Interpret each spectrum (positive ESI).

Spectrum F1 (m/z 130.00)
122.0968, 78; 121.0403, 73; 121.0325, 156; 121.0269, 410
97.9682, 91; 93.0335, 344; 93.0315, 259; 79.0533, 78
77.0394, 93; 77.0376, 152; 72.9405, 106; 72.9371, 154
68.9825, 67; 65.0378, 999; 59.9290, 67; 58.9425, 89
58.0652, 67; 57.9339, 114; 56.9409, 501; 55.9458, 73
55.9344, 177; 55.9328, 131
Unassigned. Retention time: 17.7 min.

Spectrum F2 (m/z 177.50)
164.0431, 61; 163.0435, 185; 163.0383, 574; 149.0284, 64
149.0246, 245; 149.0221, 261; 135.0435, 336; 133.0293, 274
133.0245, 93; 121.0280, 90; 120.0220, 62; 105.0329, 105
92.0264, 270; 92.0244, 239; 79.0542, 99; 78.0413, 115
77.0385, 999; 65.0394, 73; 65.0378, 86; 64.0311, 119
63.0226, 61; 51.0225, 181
Unassigned. Retention time: 17.7 min.

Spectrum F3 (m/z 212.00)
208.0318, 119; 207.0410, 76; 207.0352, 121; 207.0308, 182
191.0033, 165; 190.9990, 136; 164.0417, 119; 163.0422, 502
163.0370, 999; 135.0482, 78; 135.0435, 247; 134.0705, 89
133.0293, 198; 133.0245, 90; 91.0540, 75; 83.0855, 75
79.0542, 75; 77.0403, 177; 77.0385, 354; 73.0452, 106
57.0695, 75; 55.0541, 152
By mass alone: 77.0385 C6H5+. Retention time: 17.7 min.

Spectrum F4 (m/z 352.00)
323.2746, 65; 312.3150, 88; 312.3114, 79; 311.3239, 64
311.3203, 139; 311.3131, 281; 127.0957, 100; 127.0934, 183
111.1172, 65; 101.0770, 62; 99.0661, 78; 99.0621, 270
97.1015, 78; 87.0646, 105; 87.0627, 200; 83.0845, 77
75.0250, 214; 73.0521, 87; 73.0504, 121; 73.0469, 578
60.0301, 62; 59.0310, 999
By mass alone: 111.1172 C8H15+, 97.1015 C7H13+. Retention time: 17.7 min.

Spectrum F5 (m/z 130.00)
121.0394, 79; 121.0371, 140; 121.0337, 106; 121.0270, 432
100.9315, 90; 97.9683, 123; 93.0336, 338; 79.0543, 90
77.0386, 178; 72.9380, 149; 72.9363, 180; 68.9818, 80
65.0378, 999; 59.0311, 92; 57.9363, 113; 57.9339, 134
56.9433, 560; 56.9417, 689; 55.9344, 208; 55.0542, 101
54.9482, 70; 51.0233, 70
Unknown. Retention time: 17.7 min.

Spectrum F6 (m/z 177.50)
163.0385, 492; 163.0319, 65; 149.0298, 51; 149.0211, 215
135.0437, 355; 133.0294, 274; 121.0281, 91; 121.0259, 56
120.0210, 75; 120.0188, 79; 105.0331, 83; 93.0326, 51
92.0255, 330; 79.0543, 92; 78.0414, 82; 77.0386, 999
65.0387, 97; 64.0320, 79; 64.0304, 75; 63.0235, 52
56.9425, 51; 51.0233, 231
Not annotated. Retention time: 17.7 min.

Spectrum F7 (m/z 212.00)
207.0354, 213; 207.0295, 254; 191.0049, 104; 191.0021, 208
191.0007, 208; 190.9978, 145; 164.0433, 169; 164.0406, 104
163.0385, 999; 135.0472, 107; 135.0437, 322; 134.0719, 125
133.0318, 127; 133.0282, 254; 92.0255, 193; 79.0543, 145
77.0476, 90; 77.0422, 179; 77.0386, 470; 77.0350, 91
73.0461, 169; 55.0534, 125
By mass alone: 77.0386 C6H5+. Retention time: 17.7 min.

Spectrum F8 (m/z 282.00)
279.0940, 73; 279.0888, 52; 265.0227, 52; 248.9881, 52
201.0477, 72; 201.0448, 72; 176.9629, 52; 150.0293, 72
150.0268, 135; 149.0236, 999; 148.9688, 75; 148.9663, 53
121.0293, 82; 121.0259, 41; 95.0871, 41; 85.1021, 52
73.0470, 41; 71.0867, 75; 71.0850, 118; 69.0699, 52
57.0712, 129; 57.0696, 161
By mass alone: 69.0699 C5H9+, 57.0696 C4H9+. Retention time: 17.7 min.

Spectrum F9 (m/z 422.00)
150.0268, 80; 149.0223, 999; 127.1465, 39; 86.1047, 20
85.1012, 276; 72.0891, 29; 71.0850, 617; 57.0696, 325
By mass alone: 85.1012 C6H13+, 57.0696 C4H9+. Retention time: 17.7 min.

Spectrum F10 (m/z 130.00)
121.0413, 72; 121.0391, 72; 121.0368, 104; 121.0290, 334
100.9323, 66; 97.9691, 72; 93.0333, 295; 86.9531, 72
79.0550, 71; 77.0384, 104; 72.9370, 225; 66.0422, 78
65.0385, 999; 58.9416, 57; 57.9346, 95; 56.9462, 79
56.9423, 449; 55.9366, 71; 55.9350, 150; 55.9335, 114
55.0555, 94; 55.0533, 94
Unknown. Retention time: 17.7 min.

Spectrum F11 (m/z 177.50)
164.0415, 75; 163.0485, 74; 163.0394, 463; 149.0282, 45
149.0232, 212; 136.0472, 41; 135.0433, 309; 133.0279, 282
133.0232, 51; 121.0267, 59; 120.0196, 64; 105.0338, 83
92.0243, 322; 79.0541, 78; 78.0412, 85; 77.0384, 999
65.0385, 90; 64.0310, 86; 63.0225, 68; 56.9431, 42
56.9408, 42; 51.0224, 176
No confident match or formula. Retention time: 17.7 min.

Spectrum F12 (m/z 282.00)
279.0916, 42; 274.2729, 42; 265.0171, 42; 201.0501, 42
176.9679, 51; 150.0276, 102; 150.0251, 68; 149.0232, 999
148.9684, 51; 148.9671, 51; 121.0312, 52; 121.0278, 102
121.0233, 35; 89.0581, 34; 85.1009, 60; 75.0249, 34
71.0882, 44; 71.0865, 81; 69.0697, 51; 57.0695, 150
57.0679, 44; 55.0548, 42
By mass alone: 69.0697 C5H9+, 57.0695 C4H9+. Retention time: 17.7 min.

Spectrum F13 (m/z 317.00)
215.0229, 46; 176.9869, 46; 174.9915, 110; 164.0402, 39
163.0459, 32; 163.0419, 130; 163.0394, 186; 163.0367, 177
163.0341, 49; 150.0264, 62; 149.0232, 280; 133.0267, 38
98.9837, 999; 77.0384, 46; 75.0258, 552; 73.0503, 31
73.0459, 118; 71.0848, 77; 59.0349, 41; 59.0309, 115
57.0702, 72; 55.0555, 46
By mass alone: 57.0702 C4H9+. Retention time: 17.7 min.

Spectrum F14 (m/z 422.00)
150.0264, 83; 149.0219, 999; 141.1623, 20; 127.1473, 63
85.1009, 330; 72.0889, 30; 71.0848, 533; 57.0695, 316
By mass alone: 85.1009 C6H13+, 57.0695 C4H9+. Retention time: 17.7 min.

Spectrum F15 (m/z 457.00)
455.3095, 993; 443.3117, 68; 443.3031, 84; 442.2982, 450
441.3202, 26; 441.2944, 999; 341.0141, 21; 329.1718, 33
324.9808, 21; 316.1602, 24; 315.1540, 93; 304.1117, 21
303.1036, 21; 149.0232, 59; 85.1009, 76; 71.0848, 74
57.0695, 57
By mass alone: 149.0232 C8H5O3+, 85.1009 C6H13+, 57.0695 C4H9+. Retention time: 17.7 min.

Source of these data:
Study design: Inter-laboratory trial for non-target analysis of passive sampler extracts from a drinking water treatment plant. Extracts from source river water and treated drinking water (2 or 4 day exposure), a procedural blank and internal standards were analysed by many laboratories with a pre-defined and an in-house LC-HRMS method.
Sample metadata: method: in-house method, reversed-phase LC-HRMS; run type: blank
Keywords: Network
Repository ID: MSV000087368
